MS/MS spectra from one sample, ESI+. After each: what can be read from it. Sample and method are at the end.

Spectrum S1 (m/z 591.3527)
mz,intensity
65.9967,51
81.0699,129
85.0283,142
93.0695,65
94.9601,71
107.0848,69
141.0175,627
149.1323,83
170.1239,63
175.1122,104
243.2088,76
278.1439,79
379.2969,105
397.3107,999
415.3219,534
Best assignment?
C33H51O9+; most likely C33H50O9 as [M+H]+. No structure assigned. RT = 326 s.
Peak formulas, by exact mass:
m/z 81.0699 C6H9+
m/z 85.0283 C4H5O2+
m/z 93.0695 C7H9+
m/z 107.0848 C8H11+
m/z 141.0175 C6H5O4+
m/z 149.1323 C11H17+
m/z 175.1122 C12H15O+
m/z 397.3107 C27H41O2+
m/z 415.3219 C27H43O3+

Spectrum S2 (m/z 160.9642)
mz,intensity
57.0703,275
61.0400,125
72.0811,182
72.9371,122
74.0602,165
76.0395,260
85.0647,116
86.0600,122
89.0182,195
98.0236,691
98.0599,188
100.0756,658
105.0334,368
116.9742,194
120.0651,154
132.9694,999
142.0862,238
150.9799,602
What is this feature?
Precursor loses CO to 132.9694, CO2 to 116.9742. RT = 327 s

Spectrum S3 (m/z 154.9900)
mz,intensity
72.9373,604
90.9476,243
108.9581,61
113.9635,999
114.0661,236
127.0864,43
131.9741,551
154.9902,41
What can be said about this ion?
Likely inorganic or metal-containing ion. RT = 329 s

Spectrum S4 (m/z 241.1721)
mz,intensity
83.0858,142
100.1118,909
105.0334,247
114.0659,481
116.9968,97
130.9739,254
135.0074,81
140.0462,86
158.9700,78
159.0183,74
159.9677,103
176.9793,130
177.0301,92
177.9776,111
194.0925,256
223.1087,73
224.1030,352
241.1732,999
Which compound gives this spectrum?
Low-mass fragments fit 100.1118 C6H14N+, 83.0858 C6H11+. RT = 329 s

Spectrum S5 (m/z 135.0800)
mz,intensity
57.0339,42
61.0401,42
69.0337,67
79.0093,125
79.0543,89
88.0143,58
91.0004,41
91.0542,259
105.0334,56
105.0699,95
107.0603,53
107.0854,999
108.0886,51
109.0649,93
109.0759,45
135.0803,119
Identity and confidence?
C9H11O+; most likely C9H10O as [M+H]+. No structure assigned. RT = 329 s.
Peak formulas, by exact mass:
m/z 57.0339 C3H5O+ (C6H6 lost)
m/z 69.0337 C4H5O+ (C5H6 lost)
m/z 79.0543 C6H7+ (C3H4O lost)
m/z 91.0542 C7H7+ (C2H4O lost)
m/z 105.0334 C7H5O+ (C2H6 lost)
m/z 105.0699 C8H9+ (CH2O lost)
m/z 107.0854 C8H11+ (CO lost)
m/z 109.0649 C7H9O+ (C2H2 lost)
m/z 135.0803 C9H11O+ (precursor)

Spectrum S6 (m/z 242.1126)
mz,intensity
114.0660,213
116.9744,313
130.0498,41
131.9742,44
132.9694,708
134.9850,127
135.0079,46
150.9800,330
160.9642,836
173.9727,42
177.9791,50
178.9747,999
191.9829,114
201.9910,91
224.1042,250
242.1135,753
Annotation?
Likely inorganic or metal-containing ion. RT = 330 s

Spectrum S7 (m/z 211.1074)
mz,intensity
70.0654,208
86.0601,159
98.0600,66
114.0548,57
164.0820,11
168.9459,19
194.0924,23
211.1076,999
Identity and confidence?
[M+H]+ of C10H14N2O3; a weak lead is Cyclic-Pro-hyp, O=C1C2CC(O)CN2C(=O)C2CCCN12 or something close to it. Likely class: Carboxylic acids and derivatives. RT = 331 s.
Peak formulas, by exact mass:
m/z 70.0654 C4H8N+
m/z 86.0601 C4H8NO+
m/z 98.0600 C5H8NO+
m/z 114.0548 C5H8NO2+ (C5H7NO lost)
m/z 211.1076 C10H15N2O3+ (precursor)
Candidates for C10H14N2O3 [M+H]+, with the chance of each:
Cyclic-Pro-hyp, O=C1C2CC(O)CN2C(=O)C2CCCN12 0.61
other 0.39

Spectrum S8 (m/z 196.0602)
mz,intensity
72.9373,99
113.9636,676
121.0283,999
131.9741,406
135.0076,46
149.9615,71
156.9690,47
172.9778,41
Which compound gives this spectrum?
Composition C9H10NO4+; not identified further. RT = 331 s

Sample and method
Species: Homo sapiens
MS platform: Q Exactive
Preparation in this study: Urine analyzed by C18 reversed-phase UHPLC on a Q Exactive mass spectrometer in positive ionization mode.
Clinical group: type 1 diabetes
Method: C18 RP-UHPLC positive mode, Q Exactive
Material: urine
Title: SEED Grants - - Urine
